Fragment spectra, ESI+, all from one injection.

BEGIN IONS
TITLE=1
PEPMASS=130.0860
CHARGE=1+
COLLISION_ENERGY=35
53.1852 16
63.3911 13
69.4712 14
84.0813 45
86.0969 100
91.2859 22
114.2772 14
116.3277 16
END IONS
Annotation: Ion formula C6H12NO2+; adduct and structure open. Possibly formed in the source. (p = 1.00). RT = 717 s.
Annotated peaks: m/z 86.0969 C5H12N+ (CO2 lost); m/z 84.0813 C5H10N+ (CH2O2 lost)

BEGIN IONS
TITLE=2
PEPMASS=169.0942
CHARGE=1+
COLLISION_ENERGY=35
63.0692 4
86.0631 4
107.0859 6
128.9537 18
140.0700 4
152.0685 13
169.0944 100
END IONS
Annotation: Tentative composition C6H14N2NaO2+. A better scan would help confirm this. RT = 707 s

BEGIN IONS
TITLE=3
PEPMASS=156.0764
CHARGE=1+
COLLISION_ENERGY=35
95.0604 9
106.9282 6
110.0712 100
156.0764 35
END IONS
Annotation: C6H10N3O2+; most likely C6H9N3O2 as [M+H]+. No structure assigned. (p = 0.77). RT = 703 s.
Annotated peaks: m/z 156.0764 C6H10N3O2+ precursor; m/z 110.0712 C5H8N3+ (CH2O2 lost); m/z 95.0604 C5H7N2+ (CH3NO2 lost)
Ranked candidates for C6H9N3O2 [M+H]+: histidine, NC(Cc1c[nH]cn1)C(=O)O 38%; 3-Imidazolyl-alanine, NC(Cc1ncc[nH]1)C(=O)O 8%; Cc1ncc(N)n1CC(=O)O (in silico) 4%; something else 50%

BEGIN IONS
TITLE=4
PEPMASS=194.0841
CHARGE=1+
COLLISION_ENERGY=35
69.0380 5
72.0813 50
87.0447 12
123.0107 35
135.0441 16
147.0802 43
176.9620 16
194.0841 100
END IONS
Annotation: Tentative composition C7H16NO3S+. (p = 0.77). RT = 704 s.
Annotated peaks: m/z 194.0841 C7H16NO3S+ precursor; m/z 123.0107 C3H7O3S+ (C4H9N lost); m/z 87.0447 C4H7O2+ (C3H9NOS lost); m/z 72.0813 C4H10N+ (C3H6O3S lost)

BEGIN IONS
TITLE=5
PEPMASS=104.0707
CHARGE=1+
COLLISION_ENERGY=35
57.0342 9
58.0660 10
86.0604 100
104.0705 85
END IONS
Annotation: Tentatively 3-aminoisobutanoic acid, CC(CN)C(=O)O (C4H9NO2, [M+H]+). (p = 0.62). RT = 707 s.
Annotated peaks: m/z 104.0705 C4H10NO2+ precursor; m/z 86.0604 C4H8NO+ (H2O lost); m/z 58.0660 C3H8N+ (CH2O2 lost); m/z 57.0342 C3H5O+ (CH5NO lost)
Ranked candidates for C4H9NO2 [M+H]+: 3-aminoisobutanoic acid, CC(CN)C(=O)O 62%; something else 38%

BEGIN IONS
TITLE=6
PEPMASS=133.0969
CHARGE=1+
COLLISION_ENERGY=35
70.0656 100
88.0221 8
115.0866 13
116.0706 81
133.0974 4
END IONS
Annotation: Likely Ornithine, NCCCC(N)C(=O)O (C5H12N2O2, [M+H]+). Likely class: Carboxylic acids and derivatives. (p = 0.83). RT = 710 s.
Annotated peaks: m/z 133.0974 C5H13N2O2+ precursor; m/z 116.0706 C5H10NO2+ (NH3 lost); m/z 115.0866 C5H11N2O+ (H2O lost); m/z 70.0656 C4H8N+ (CH5NO2 lost)
Ranked candidates for C5H12N2O2 [M+H]+: Ornithine, NCCCC(N)C(=O)O 83%; something else 17%

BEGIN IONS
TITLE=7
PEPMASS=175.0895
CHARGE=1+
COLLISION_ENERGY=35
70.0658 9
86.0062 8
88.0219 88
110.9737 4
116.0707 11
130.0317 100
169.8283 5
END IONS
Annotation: Tentative composition C7H15N2OS+. (p = 0.56). RT = 700 s.
Annotated peaks: m/z 130.0317 C5H8NOS+ (C2H7N lost); m/z 88.0219 C3H6NS+ (C4H9NO lost); m/z 86.0062 C3H4NS+ (C4H11NO lost); m/z 70.0658 C4H8N+ (C3H7NOS lost)
Ranked candidates for C7H14N2OS [M+H]+: N,N-dimethylmorpholine-4-carbothioamide, CN(C)C(=S)N1CCOCC1 22%; something else 78%

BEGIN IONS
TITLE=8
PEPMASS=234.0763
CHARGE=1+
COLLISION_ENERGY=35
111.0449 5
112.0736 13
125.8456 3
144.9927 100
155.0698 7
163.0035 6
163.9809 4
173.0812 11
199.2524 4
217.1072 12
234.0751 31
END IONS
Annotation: Tentatively C[N+](C)(CCO)CCCS(=O)(=O)[O-] (C7H17NO4S, [M+Na]+). Likely class: Organic sulfonic acids and derivatives. (p = 0.59). RT = 700 s.
Annotated peaks: m/z 234.0751 C7H17NNaO4S+ precursor; m/z 163.0035 C3H8NaO4S+ (C4H9N lost); m/z 144.9927 C3H6NaO3S+ (C4H11NO lost); m/z 112.0736 C4H11NNaO+ (C3H6O3S lost); m/z 111.0449 C6H7O2+ (CH10NNaO2S lost)
Ranked candidates for C7H17NO4S [M+Na]+: C[N+](C)(CCO)CCCS(=O)(=O)[O-] 59%; something else 41%

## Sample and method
Organism: Mus musculus
Instrument: Thermo Q Exactive Orbitrap
Preparation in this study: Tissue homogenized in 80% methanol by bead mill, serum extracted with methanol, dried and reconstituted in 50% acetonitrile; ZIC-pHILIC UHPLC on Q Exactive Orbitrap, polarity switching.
Run details: treatment: 13C-glucose infusion of dam for 3 hours; time: embryonic day 15; health: normal pregnancy (euglycemic); genotype: wild type dam; material: maternal serum
Project: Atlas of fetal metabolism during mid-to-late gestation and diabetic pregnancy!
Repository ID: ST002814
